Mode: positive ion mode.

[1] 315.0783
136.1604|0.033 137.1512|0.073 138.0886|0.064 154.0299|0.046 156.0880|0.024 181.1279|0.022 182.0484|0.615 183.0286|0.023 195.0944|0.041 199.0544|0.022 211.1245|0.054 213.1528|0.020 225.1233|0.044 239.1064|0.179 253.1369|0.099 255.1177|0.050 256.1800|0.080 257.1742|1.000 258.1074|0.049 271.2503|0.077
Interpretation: The ion is C10H16N2NaO8+. A better scan would help confirm this. Some main peaks are unassigned, so the spectrum may be mixed. Elutes at 2.0 min.

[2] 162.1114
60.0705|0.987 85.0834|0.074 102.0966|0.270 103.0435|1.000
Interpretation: The ion is C7H16NO3+. A better scan would help confirm this. Some main peaks are unassigned, so the spectrum may be mixed. Elutes at 2.0 min.

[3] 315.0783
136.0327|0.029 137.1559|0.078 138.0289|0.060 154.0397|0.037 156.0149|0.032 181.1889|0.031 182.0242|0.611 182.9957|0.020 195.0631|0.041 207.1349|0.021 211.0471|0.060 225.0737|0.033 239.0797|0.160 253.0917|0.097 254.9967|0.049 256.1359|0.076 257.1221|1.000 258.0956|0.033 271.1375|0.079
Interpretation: Ion formula probably C10H16N2NaO8+. A better scan would help confirm this. Some main peaks are unassigned, so the spectrum may be mixed. Elutes at 2.0 min.

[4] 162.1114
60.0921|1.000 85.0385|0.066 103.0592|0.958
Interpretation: The ion is C7H16NO3+. A better scan would help confirm this. Some main peaks are unassigned, so the spectrum may be mixed. Elutes at 2.0 min.

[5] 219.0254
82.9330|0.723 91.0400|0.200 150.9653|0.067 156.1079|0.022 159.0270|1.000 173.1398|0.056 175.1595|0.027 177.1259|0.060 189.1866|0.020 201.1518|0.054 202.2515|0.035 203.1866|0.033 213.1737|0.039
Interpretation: Reads as inorganic or metal-containing ion. A better scan would help confirm this. Elutes at 2.0 min.

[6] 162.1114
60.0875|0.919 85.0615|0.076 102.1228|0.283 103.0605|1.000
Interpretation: Ion formula probably C7H16NO3+. A better scan would help confirm this. Some main peaks are unassigned, so the spectrum may be mixed. Elutes at 2.0 min.

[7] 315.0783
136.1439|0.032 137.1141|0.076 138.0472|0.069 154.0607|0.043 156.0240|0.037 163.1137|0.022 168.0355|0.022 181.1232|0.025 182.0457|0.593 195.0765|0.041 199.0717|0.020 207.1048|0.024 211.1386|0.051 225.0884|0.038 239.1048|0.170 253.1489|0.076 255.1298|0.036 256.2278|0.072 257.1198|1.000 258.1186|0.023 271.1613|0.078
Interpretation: Ion formula probably C10H16N2NaO8+. Some main peaks are unassigned, so the spectrum may be mixed. Elutes at 2.0 min.

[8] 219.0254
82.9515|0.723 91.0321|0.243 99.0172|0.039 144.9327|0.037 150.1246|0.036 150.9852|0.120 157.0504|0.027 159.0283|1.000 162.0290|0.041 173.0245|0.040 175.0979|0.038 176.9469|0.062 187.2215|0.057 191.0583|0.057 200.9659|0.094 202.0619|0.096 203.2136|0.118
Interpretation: Reads as inorganic or metal-containing ion. A better scan would help confirm this. Elutes at 2.0 min.

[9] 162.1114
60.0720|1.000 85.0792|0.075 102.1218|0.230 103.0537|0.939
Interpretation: Ion formula probably C7H16NO3+. A better scan would help confirm this. Some main peaks are unassigned, so the spectrum may be mixed. Elutes at 2.0 min.

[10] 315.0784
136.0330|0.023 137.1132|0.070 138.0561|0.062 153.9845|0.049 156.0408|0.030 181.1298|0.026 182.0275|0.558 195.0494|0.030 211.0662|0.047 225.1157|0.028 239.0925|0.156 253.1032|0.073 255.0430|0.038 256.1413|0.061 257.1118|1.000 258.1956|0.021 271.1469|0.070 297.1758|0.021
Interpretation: Ion formula probably C10H16N2NaO8+. A better scan would help confirm this. Some main peaks are unassigned, so the spectrum may be mixed. Elutes at 2.0 min.

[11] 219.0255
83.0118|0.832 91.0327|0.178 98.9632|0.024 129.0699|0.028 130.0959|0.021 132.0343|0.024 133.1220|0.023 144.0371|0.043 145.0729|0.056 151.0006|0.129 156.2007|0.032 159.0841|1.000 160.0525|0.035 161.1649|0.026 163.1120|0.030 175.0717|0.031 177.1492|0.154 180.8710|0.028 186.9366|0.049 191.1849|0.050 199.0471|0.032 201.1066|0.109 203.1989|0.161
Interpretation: Reads as inorganic or metal-containing ion. A better scan would help confirm this. Elutes at 2.0 min.

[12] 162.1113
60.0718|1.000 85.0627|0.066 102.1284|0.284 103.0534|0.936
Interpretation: Ion formula probably C7H16NO3+. A better scan would help confirm this. Some main peaks are unassigned, so the spectrum may be mixed. Elutes at 2.1 min.

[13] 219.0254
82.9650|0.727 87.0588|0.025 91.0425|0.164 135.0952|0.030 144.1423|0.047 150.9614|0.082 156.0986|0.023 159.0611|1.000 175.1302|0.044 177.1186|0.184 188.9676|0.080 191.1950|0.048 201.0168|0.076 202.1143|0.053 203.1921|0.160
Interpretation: Reads as inorganic or metal-containing ion. A better scan would help confirm this. Elutes at 2.1 min.

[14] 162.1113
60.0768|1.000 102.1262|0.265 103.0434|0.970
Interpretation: Ion formula probably C7H16NO3+. A better scan would help confirm this. Some main peaks are unassigned, so the spectrum may be mixed. Elutes at 2.1 min.

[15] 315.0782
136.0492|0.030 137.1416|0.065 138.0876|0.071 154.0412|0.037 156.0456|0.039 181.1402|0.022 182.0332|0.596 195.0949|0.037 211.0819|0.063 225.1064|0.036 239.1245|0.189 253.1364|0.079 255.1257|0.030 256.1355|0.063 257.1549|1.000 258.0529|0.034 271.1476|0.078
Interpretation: Ion formula probably C10H16N2NaO8+. A better scan would help confirm this. Some main peaks are unassigned, so the spectrum may be mixed. Elutes at 2.1 min.

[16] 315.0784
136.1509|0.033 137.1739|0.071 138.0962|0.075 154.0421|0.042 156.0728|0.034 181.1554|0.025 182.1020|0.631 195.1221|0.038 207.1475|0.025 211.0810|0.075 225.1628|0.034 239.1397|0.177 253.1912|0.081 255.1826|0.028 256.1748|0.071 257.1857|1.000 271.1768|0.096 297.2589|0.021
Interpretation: Ion formula probably C10H16N2NaO8+. A better scan would help confirm this. Some main peaks are unassigned, so the spectrum may be mixed. Elutes at 2.1 min.

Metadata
Sample origin: Homo sapiens
Mass spectrometer: LTQ Orbitrap Velos (Thermo Scientific)
Material: maternal plasma
Study: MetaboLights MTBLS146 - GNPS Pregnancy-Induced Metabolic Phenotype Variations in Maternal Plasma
Tags: Homo sapiens
Repository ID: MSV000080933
